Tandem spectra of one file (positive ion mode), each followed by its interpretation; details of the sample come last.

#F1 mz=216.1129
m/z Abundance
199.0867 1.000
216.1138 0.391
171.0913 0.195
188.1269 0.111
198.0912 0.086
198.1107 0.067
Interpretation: C12H14N3O+; most likely C12H13N3O as [M+H]+. No structure assigned. tR 82 s.
Peak formulas, by exact mass: m/z 171.0913 C11H11N2+ (CH3NO lost); m/z 199.0867 C12H11N2O+ (NH3 lost); m/z 216.1138 C12H14N3O+ precursor

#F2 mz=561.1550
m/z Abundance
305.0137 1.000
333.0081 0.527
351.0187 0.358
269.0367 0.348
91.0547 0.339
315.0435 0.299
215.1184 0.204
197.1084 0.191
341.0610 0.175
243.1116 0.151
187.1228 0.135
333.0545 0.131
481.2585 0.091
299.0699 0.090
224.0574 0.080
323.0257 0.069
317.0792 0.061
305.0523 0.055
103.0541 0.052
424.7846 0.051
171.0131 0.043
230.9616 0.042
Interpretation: By mass alone: 103.0541 C8H7+, 91.0547 C7H7+. Possible markers: 91.0547 (benzyl or tropylium). Formula: undetermined. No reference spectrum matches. tR 90 s.

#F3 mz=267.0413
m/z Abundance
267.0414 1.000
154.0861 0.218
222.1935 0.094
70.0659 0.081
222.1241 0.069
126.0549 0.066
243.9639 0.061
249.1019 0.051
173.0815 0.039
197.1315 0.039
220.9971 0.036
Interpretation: Formula: undetermined. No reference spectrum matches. tR 102 s.

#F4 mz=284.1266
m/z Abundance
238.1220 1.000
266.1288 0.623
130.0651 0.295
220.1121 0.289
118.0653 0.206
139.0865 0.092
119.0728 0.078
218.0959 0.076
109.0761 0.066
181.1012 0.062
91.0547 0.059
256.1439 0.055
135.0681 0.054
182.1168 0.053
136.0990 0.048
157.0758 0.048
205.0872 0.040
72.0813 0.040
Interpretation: Neutral losses: CH2O2 to 238.1220. By mass alone: 139.0865 C7H11N2O+, 130.0651 C9H8N+, 118.0653 C8H8N+, 109.0761 C6H9N2+, 91.0547 C7H7+. Possible markers: 130.0651 (indole methylene). Formula: undetermined. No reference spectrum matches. tR 120 s.

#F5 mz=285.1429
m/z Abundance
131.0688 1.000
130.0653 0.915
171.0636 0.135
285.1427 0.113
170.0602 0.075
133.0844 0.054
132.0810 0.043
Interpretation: cyclo(L-Trp-L-Pro), O=C1NC(Cc2c[nH]c3ccccc23)C(=O)N2CCCC12 or a close isomer (C16H17N3O2, [M+H]+). The selected precursor is its M+1 isotope peak. tR 123 s.

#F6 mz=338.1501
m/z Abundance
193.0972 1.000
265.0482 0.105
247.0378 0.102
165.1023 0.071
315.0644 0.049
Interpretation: C19H20N3O3+; most likely C19H19N3O3 as [M+H]+. No structure assigned. tR 124 s.
Peak formulas, by exact mass: m/z 165.1023 C9H13N2O+; m/z 193.0972 C10H13N2O2+

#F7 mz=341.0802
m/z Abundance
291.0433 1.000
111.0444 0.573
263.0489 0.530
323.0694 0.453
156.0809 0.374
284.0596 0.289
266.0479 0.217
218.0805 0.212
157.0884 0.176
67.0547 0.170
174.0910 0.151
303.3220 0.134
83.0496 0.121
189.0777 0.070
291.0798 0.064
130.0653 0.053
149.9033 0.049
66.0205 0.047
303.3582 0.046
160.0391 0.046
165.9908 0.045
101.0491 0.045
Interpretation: Neutral losses: H2O to 323.0694, C2H5NO2 to 266.0479. Ranked ion formulas (unconfirmed): C14H17N2O6S+, score 0.57. The first would be C14H16N2O6S as [M+H]+. Under C14H17N2O6S+: fragments: 323.0694 C14H15N2O5S+, 291.0433 C13H11N2O4S+, 284.0596 C12H14NO5S+, 266.0479 C12H12NO4S+, 263.0489 C12H11N2O3S+, 174.0910 C11H12NO+, 160.0391 C9H6NO2+, 156.0809 C11H10N+, 130.0653 C9H8N+, 111.0444 C6H7O2+, 83.0496 C5H7O+, 67.0547 C5H7+. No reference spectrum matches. tR 163 s.

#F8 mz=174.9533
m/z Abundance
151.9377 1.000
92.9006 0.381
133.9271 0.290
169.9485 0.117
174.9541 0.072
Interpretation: Likely inorganic or metal-containing ion. tR 201 s.

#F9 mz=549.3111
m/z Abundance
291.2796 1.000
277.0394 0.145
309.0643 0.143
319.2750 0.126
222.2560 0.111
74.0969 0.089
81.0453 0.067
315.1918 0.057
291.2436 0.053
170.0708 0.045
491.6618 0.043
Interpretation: By mass alone: 81.0453 C4H5N2+, 74.0969 C4H12N+. Formula: undetermined. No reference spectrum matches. tR 305 s.

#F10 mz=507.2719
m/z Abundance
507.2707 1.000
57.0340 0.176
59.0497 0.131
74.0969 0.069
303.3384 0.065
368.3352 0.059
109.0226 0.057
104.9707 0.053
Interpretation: [M+Na]+ of C29H40O6, probably CCCc1ccc(C2OC(C(O)CO)C3OC(c4ccc(CCC)cc4)OC(CCC)C3O2)cc1. Another ion of the same compound would help confirm this. tR 313 s.
Peak formulas, by exact mass: m/z 57.0340 C3H5O+; m/z 59.0497 C3H7O+; m/z 507.2707 C29H40NaO6+ precursor

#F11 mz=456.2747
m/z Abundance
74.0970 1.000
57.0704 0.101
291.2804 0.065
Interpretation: By mass alone: 74.0970 C4H12N+, 57.0704 C4H9+. Formula: undetermined. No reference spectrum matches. tR 314 s.

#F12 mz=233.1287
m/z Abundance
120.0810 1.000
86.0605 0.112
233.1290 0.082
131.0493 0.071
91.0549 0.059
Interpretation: C13H17N2O2+; most likely C13H16N2O2 as [M+H]+. No structure assigned. tR 483 s.
Candidates for C13H16N2O2 [M+H]+, with the chance of each: NC(Cc1ccccc1)C(=O)N1CCCC1=O (in silico) (9%); 3-benzyl-1,6-dimethylpiperazine-2,5-dione, CC1C(=O)NC(Cc2ccccc2)C(=O)N1C (4%); none of these (87%)
Peak formulas, by exact mass: m/z 86.0605 C4H8NO+; m/z 91.0549 C7H7+; m/z 120.0810 C8H10N+; m/z 131.0493 C9H7O+; m/z 233.1290 C13H17N2O2+ precursor

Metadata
Source: Bacillus subtilis
Sample: treatment: asulam
Study: ChemProp2-Xenobiotic Metabolism
Tags: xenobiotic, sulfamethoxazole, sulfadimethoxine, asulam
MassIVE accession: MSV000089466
